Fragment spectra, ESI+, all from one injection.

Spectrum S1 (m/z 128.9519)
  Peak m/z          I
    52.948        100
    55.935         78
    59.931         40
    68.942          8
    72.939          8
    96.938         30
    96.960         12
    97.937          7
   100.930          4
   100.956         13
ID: Reads as inorganic or metal-containing ion. RT = 3983 s

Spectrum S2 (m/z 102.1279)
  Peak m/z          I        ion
    41.039         15 C3H5+ (loss of C3H11N)
    44.050         15 C2H6N+ (loss of C4H10)
    46.065         48 C2H8N+ (loss of C4H8)
    57.070          5 C4H9+ (loss of C2H7N)
    58.066        100 C3H8N+ (loss of C3H8)
    72.081         14 C4H10N+ (loss of C2H6)
    74.097         57 C4H12N+ (loss of C2H4)
   102.127         58 C6H16N+ (precursor)
ID: Tentatively Triethylamine, CCN(CC)CC or a related isomer (C6H15N, [M+H]+). RT = 3989 s.
Possible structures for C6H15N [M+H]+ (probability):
- 48% Triethylamine, CCN(CC)CC
- 52% none of these

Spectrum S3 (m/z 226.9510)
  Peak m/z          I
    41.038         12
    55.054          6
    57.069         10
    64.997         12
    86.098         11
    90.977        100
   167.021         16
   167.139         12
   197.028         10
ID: Unknown. RT = 3997 s

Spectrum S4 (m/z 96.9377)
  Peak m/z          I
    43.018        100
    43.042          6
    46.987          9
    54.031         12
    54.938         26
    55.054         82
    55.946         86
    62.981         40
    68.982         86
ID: Reads as inorganic or metal-containing ion. RT = 4002 s

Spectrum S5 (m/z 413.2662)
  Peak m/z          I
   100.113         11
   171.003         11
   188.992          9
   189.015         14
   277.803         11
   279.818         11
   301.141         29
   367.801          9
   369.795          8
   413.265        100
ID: Tentatively Diisooctyl phthalate, CC(C)CCCCCOC(=O)c1ccccc1C(=O)OCCCCCC(C)C or a related isomer (C24H38O4, [M+Na]+). RT = 4008 s

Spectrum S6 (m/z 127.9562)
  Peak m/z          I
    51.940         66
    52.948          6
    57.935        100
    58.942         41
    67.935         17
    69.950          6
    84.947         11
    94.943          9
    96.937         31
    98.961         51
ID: Reads as inorganic or metal-containing ion. RT = 4012 s

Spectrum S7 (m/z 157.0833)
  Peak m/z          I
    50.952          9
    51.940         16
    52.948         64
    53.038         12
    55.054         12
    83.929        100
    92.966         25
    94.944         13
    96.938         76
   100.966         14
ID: Reads as inorganic or metal-containing ion. RT = 4014 s

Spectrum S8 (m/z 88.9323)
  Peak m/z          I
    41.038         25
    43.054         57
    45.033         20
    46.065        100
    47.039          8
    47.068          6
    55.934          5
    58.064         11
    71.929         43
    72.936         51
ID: Probably not a sample metabolite as such: iron adduct ion, FeHO2+. RT = 4021 s

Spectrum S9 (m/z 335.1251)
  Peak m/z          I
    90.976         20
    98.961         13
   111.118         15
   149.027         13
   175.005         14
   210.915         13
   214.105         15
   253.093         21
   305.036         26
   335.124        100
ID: Small ions: 111.118 C8H15+. RT = 4023 s

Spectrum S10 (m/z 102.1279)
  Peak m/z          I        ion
    41.039         10 C3H5+ (loss of C3H11N)
    44.050         14 C2H6N+ (loss of C4H10)
    46.065         32 C2H8N+ (loss of C4H8)
    57.070          8 C4H9+ (loss of C2H7N)
    58.066        100 C3H8N+ (loss of C3H8)
    72.081         19 C4H10N+ (loss of C2H6)
    74.097         69 C4H12N+ (loss of C2H4)
   102.128         62 C6H16N+ (precursor)
ID: Tentatively Triethylamine, CCN(CC)CC or a related isomer (C6H15N, [M+H]+). RT = 4023 s.
Possible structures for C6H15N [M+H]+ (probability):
- 47% Triethylamine, CCN(CC)CC
- 53% none of these

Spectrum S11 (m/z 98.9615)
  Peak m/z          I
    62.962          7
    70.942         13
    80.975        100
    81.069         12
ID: Reads as inorganic or metal-containing ion. This scan alone may not settle the call. RT = 4028 s

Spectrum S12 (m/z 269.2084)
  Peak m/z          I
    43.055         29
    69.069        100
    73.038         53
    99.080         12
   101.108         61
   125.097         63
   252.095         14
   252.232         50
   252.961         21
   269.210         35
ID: Small ions: 69.069 C5H9+, 43.055 C3H7+. RT = 4031 s

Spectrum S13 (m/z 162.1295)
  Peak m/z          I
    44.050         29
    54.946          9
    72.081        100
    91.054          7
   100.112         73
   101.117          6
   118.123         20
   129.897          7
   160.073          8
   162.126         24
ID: Small ions: 100.112 C6H14N+, 44.050 C2H6N+. RT = 4037 s

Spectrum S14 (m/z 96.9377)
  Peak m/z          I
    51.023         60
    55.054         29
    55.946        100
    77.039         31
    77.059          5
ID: No annotation. RT = 4039 s

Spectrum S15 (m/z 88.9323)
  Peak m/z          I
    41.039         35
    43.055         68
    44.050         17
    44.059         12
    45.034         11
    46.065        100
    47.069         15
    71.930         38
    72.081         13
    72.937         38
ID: Probably not a sample metabolite as such: iron adduct ion, FeHO2+. RT = 4054 s

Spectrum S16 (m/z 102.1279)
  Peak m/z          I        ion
    41.039          7 C3H5+ (loss of C3H11N)
    44.050         12 C2H6N+ (loss of C4H10)
    46.029          7
    46.065         53 C2H8N+ (loss of C4H8)
    58.065        100 C3H8N+ (loss of C3H8)
    72.044          4
    72.081         18 C4H10N+ (loss of C2H6)
    74.096         47 C4H12N+ (loss of C2H4)
   102.127         67 C6H16N+ (precursor)
ID: Tentatively Triethylamine, CCN(CC)CC or a related isomer (C6H15N, [M+H]+). RT = 4055 s.
Possible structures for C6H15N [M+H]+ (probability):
- 47% Triethylamine, CCN(CC)CC
- 53% none of these

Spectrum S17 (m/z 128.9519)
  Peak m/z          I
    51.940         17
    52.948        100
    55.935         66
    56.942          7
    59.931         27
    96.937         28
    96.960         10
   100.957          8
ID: Reads as inorganic or metal-containing ion. RT = 4058 s

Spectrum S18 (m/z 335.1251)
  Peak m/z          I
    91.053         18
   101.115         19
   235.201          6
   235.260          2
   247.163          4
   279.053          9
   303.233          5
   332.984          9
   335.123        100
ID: Ion formula probably C19H20NaO4+. RT = 4060 s

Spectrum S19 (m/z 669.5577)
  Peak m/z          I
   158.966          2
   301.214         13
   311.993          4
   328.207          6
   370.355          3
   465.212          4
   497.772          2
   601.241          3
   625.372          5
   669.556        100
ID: Ion formula probably C45H74NaO2+. This scan alone may not settle the call. RT = 4062 s

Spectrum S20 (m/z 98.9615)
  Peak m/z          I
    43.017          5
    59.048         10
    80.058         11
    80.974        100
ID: Reads as inorganic or metal-containing ion. RT = 4064 s

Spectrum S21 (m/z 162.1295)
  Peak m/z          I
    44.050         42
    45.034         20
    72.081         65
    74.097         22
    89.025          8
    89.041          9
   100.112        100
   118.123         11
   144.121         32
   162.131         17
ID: Small ions: 100.112 C6H14N+, 44.050 C2H6N+. RT = 4072 s

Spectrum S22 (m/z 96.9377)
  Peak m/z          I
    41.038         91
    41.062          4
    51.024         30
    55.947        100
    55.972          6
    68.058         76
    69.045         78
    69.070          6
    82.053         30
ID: Reads as inorganic or metal-containing ion. This scan alone may not settle the call. RT = 4074 s

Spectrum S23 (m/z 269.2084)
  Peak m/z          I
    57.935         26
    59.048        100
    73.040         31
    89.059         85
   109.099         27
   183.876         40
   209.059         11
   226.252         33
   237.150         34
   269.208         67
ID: Small ions: 89.059 C4H9O2+, 59.048 C3H7O+. Often a marker: 89.059 (polyethylene glycol unit); isomers are possible. RT = 4074 s

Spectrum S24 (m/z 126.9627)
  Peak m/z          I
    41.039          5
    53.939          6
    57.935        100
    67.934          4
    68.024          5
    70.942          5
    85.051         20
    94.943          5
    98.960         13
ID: Reads as inorganic or metal-containing ion. RT = 4078 s

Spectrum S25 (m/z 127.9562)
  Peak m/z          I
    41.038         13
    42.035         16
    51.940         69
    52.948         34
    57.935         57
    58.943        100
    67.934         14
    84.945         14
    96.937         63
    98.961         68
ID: Reads as inorganic or metal-containing ion. RT = 4079 s

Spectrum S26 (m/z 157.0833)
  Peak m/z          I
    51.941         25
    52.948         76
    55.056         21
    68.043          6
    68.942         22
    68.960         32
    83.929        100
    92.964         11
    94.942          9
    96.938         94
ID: Reads as inorganic or metal-containing ion. RT = 4082 s

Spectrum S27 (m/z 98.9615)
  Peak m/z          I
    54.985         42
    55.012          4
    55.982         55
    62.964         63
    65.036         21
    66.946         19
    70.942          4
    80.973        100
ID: Reads as inorganic or metal-containing ion. RT = 4097 s

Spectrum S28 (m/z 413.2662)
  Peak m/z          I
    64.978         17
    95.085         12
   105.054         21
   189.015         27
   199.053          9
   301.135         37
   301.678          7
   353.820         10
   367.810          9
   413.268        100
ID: Ion formula probably C24H38NaO4+. RT = 4103 s

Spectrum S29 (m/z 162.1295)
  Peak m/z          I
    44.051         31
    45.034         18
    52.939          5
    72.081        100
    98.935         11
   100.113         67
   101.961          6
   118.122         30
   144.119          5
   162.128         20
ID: Small ions: 44.051 C2H6N+. RT = 4106 s

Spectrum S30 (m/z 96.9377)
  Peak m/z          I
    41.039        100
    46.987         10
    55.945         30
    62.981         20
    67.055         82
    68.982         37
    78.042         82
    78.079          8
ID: Not annotated. RT = 4112 s

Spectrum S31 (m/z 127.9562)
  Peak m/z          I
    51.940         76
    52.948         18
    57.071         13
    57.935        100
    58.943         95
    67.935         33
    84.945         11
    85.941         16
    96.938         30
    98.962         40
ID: Reads as inorganic or metal-containing ion. RT = 4113 s

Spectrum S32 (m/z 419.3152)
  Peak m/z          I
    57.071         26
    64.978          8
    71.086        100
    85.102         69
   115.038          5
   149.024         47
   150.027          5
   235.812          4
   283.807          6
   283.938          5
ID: Formula candidates: C26H43O4+ 0.81. Top candidate: [M+H]+ of C26H42O4. Assuming C26H43O4+: fragment formulas: 149.024 C8H5O3+, 115.038 C5H7O3+, 85.102 C6H13+, 71.086 C5H11+, 57.071 C4H9+. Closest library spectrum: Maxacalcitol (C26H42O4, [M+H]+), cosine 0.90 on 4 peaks; too weak to name it. RT = 4116 s

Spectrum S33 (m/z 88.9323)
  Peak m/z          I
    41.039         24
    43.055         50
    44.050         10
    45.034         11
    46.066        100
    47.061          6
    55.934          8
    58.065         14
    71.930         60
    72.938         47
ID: Probably not a sample metabolite as such: iron adduct ion, FeHO2+. RT = 4118 s

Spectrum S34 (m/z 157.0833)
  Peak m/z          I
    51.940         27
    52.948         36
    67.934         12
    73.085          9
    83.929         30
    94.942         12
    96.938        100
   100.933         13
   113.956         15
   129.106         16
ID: Reads as inorganic or metal-containing ion. RT = 4119 s

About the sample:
Organism or sample type: Homo sapiens
Instrument: 6545 Q-TOF LC/MS
Study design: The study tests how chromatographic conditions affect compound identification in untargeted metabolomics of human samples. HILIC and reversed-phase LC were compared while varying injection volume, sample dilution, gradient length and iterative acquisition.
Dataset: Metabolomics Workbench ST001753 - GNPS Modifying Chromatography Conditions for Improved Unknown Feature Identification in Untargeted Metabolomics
